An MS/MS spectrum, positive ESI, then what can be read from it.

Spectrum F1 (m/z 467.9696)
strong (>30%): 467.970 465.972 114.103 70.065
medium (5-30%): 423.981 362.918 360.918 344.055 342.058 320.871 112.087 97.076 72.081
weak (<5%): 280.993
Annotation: Fragments with one fitting formula: 97.076 C5H9N2+, 72.081 C4H10N+, 70.065 C4H8N+. Possible markers: 70.065 (proline immonium). Retention 5.2 min.

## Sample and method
Source: Lamellodysidea (sponge)
Preparation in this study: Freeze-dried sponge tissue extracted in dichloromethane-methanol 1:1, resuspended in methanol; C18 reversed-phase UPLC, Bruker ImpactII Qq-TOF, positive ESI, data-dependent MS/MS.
Sample metadata: method: C18 reversed phase, positive ESI, Bruker ImpactII Qq-TOF; setting: Solomon Islands; material: frozen sponge tissue; extract: dichloromethane-methanol (1:1)
Project: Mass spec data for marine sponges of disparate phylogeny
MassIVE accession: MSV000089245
